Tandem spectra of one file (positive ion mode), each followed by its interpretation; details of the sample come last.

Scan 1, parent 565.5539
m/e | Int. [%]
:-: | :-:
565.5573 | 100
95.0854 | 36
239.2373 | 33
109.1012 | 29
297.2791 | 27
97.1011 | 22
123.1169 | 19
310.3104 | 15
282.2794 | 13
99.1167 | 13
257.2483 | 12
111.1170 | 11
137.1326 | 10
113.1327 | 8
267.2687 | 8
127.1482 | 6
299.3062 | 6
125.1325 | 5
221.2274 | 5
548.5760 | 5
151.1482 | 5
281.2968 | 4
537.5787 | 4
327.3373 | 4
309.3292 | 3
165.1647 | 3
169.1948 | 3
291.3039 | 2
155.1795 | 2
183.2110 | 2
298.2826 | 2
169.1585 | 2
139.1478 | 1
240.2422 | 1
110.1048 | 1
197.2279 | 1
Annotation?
Best ion formula, uncertain: C37H73O3+. Another ion of the same compound would help confirm this. Estimated probability 0.61. It comes off at 65.3 min.

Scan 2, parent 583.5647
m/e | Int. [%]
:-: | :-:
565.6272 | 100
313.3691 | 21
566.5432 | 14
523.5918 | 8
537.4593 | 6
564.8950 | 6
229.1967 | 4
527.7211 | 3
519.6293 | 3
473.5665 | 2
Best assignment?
Best ion formula, uncertain: C37H75O4+. A better scan would help confirm this. It comes off at 65.3 min.

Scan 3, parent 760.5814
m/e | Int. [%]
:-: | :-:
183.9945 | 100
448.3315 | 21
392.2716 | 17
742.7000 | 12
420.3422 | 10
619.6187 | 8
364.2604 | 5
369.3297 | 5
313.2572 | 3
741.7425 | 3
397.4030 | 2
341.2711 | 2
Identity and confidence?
Tentatively the lipid PC 34:1 (C42H83NO8P, [M]+). Estimated probability 0.51. It comes off at 65.4 min.

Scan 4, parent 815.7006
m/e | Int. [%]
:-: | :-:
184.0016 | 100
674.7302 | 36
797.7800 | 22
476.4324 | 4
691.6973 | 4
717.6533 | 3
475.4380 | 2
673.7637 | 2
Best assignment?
Composition C47H96N2O6P+; not identified further. A better scan would help confirm this. Estimated probability 0.92. It comes off at 65.4 min.

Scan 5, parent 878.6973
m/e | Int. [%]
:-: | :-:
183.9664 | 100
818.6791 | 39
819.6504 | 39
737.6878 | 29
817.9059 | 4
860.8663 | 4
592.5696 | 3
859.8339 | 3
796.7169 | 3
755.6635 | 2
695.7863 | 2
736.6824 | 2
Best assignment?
Mass differences fit C2H4O2 to 818.6791. Best ion formula, uncertain: C52H97NO7P+. It comes off at 65.4 min.

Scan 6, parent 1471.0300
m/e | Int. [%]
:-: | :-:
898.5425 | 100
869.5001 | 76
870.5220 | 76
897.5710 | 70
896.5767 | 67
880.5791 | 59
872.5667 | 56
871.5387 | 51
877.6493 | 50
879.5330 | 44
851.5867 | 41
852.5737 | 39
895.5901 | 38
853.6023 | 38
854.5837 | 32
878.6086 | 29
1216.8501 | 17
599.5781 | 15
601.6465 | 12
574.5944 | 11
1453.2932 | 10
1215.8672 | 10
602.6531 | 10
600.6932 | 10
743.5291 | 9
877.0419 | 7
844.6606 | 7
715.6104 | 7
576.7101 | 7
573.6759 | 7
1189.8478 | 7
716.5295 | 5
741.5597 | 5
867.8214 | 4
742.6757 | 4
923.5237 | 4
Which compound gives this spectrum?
Best ion formula, uncertain: C81H150NO17P2+. A better scan would help confirm this. Much of the strong signal is not assigned to this ion. It comes off at 65.5 min.

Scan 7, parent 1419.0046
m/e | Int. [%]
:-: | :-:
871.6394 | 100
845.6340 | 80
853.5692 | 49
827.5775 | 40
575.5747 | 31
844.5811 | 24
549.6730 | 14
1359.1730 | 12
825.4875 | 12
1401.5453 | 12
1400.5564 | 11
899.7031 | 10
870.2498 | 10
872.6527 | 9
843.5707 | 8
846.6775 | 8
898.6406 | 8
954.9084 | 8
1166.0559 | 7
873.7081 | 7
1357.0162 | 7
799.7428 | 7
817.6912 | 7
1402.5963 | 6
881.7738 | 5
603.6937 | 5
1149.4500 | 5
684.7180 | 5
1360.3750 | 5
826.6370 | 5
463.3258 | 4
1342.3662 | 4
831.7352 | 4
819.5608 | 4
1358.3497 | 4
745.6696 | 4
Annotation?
Best ion formula, uncertain: C77H146NO17P2+. A better scan would help confirm this. Much of the strong signal is not assigned to this ion. It comes off at 65.5 min.

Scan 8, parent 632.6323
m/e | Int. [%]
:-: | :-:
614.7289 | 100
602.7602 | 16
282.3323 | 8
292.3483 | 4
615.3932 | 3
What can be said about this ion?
Best ion formula, uncertain: C42H82NO2+. A better scan would help confirm this. Much of the strong signal is not assigned to this ion. It comes off at 65.6 min.

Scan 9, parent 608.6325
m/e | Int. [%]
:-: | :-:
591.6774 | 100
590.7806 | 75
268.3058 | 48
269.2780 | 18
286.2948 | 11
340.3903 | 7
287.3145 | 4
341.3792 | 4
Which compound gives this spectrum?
Best ion formula, uncertain: C40H82NO2+. Much of the strong signal is not assigned to this ion. It comes off at 65.6 min.

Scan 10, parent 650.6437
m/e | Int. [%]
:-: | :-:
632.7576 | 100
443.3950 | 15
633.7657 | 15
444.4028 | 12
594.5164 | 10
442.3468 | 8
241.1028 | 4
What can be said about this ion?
Reads as inorganic or metal-containing ion. Estimated probability 0.80. It comes off at 65.6 min.

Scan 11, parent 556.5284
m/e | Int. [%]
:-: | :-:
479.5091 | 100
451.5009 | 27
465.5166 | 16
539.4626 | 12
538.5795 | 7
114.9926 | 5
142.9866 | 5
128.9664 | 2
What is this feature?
Best ion formula, uncertain: C34H70NO4+. A better scan would help confirm this. It comes off at 65.7 min.

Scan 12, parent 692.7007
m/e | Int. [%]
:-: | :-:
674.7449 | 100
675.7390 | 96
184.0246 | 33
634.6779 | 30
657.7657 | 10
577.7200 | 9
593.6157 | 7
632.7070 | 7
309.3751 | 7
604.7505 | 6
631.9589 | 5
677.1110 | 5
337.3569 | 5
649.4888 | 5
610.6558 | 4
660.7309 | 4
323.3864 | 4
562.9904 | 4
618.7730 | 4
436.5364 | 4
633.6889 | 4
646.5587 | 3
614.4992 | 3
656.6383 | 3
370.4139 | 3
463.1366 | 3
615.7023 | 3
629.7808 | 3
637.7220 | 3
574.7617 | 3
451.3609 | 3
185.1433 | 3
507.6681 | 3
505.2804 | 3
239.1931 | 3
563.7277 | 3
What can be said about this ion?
Reads as inorganic or metal-containing ion. Estimated probability 0.65. It comes off at 65.7 min.

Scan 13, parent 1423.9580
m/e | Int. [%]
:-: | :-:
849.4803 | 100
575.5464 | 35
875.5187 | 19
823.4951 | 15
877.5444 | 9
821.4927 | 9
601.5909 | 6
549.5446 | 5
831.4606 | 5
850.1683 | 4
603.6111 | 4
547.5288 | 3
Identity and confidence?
Best ion formula, uncertain: C77H142NaO17P2+. A better scan would help confirm this. Much of the strong signal is not assigned to this ion. It comes off at 65.7 min.

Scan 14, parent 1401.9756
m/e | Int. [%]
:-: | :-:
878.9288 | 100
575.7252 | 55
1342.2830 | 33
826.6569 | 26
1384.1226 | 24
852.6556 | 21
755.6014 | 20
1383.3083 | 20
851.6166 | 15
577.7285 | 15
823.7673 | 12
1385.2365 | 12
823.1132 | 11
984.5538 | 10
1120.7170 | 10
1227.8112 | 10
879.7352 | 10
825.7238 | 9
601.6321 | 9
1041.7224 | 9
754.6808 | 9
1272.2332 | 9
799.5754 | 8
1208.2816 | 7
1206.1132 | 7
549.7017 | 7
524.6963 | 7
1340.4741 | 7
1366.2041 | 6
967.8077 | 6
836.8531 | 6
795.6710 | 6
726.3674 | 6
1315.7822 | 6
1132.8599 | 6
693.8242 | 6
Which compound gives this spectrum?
Best ion formula, uncertain: C77H143O17P2+. Another ion of the same compound would help confirm this. Much of the strong signal is not assigned to this ion. It comes off at 65.7 min.

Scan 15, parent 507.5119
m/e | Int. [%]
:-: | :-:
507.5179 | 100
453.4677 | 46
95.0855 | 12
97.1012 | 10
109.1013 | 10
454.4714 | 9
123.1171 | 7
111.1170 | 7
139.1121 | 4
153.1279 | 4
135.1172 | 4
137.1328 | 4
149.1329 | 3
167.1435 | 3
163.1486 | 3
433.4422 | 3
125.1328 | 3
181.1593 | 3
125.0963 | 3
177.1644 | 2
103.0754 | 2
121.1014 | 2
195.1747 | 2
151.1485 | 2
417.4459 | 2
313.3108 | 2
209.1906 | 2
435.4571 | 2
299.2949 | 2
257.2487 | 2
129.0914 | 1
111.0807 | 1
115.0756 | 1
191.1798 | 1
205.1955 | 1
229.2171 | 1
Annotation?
By mass alone: 153.1279 C10H17O+, 139.1121 C9H15O+, 135.1172 C10H15+, 123.1171 C9H15+, 111.1170 C8H15+, 109.1013 C8H13+, 97.1012 C7H13+, 95.0855 C7H11+. Candidate ion formulas, none certain: C34H67O2+ (94% of fragment height). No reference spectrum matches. It comes off at 65.8 min.

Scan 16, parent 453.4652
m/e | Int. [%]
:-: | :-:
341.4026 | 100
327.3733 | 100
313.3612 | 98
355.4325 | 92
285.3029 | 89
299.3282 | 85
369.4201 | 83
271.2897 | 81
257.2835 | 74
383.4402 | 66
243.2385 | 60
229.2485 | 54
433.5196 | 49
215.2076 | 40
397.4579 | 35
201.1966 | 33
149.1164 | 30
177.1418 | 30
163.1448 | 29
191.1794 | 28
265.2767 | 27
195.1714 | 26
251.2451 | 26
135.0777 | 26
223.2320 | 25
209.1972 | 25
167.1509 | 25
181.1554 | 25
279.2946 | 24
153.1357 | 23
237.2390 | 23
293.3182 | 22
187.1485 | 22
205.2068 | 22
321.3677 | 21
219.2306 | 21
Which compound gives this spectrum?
Best ion formula, uncertain: C30H61O2+. Much of the strong signal is not assigned to this ion. It comes off at 65.8 min.

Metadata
Organism or sample type: Homo sapiens
Instrument: LTQ Orbitrap Velos
Method: lipidomics, positive mode
Time: 12 hours
Material: Calu-3 2B4 cells
Treatment: mock infection
Title: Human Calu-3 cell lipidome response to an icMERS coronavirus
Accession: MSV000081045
